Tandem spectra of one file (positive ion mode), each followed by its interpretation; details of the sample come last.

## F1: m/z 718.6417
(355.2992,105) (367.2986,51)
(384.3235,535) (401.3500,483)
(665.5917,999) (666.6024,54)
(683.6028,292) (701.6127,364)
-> Likely formula C44H80N2O4 ([M+NH4]+, ion C44H84N3O4+). (p = 0.72). Eluted at 9.2 min.
Peak assignments: m/z 683.6028 C44H79N2O3+
Candidates for C44H80N2O4 [M+NH4]+, with the chance of each: CCCCCCC(O)CCCCCCCCCCC(=O)NCc1cccc(CNC(=O)CCCCCCCCCCC(O)CCCCCC)c1 (30%) | CCCCCCC(O)CCCCCCCCCCC(=O)NCc1ccc(CNC(=O)CCCCCCCCCCC(O)CCCCCC)cc1 (8%) | other (62%)

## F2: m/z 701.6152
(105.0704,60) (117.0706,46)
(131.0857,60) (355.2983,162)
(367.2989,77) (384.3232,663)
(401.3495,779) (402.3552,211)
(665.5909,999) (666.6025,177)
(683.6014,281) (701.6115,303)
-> Best ion formula, uncertain: C44H81N2O4+. Class: Fatty Acyls. (p = 0.83). Eluted at 9.2 min.
Peak assignments: m/z 701.6115 precursor | m/z 131.0857 C10H11+ | m/z 117.0706 C9H9+ | m/z 105.0704 C8H9+

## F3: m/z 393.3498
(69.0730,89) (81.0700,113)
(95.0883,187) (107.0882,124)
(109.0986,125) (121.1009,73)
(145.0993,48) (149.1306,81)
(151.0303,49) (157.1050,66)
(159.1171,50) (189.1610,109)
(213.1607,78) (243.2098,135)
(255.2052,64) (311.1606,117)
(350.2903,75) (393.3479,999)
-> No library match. No formula scored well. Small ions: 159.1171 C12H15+, 81.0700 C6H9+. Eluted at 9.3 min.

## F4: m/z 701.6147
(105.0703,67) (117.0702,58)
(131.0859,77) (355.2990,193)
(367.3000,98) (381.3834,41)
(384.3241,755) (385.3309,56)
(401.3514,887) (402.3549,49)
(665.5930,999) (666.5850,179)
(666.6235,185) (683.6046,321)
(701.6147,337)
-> Tentatively CCCCCCC(O)CCCCCCCCCCC(=O)NCc1cccc(CNC(=O)CCCCCCCCCCC(O)CCCCCC)c1 or a related isomer (C44H80N2O4, [M+H]+). (p = 0.53). Eluted at 9.2 min.
Peak assignments: m/z 701.6147 precursor | m/z 683.6046 C44H79N2O3+ | m/z 666.5850 C44H76NO3+ | m/z 665.5930 C44H77N2O2+ | m/z 401.3514 C26H45N2O+ | m/z 385.3309 C23H45O4+ | m/z 381.3834 C24H49N2O+ | m/z 367.3000 C26H39O+ | m/z 131.0859 C10H11+ | m/z 117.0702 C9H9+ | m/z 105.0703 C8H9+
Candidates for C44H80N2O4 [M+H]+, with the chance of each: CCCCCCC(O)CCCCCCCCCCC(=O)NCc1cccc(CNC(=O)CCCCCCCCCCC(O)CCCCCC)c1 (53%) | CCCCCCC(O)CCCCCCCCCCC(=O)NCc1ccc(CNC(=O)CCCCCCCCCCC(O)CCCCCC)cc1 (5%) | other (42%)

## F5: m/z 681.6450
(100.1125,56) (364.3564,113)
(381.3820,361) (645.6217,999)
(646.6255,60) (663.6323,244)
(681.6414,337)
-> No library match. No formula scored well. Losses from the precursor: H2O to 663.6323, 2 H2O to 645.6217. Small ions: 100.1125 C6H14N+. Eluted at 9.2 min.

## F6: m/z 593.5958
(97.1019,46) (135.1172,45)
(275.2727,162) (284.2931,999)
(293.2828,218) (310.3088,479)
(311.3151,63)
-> Best ion formula, uncertain: C38H77N2O2+. (p = 0.86). Eluted at 9.3 min.
Peak assignments: m/z 310.3088 C20H40NO+ | m/z 293.2828 C20H37O+ | m/z 284.2931 C18H38NO+ | m/z 275.2727 C20H35+ | m/z 135.1172 C10H15+ | m/z 97.1019 C7H13+

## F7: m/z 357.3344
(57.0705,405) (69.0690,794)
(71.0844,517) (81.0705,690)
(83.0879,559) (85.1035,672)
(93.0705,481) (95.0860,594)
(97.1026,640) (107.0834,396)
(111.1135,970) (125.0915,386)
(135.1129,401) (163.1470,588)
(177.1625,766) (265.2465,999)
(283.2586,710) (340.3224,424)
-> Best ion formula, uncertain: C22H45O3+. This scan alone may not settle the call. Eluted at 9.2 min.

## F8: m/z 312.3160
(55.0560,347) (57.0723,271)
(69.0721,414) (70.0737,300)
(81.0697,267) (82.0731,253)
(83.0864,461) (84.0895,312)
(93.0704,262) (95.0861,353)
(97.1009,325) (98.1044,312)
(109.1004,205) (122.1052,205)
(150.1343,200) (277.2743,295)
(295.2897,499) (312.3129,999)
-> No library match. No formula scored well. Losses from the precursor: NH3 to 295.2897. Small ions: 97.1009 C7H13+, 95.0861 C7H11+, 93.0704 C7H9+, 83.0864 C6H11+. Eluted at 9.3 min.

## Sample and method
Source given for the study: unidentified soil organisms
Mass spectrometer: TripleTOF 5600
Study design: Untargeted metabolomics of soil samples was used to study how soil metabolites change under different nitrogen deposition conditions.
Method: positive mode, TripleTOF 5600
Material: soil
Study: Nitrogen deposition soil samples
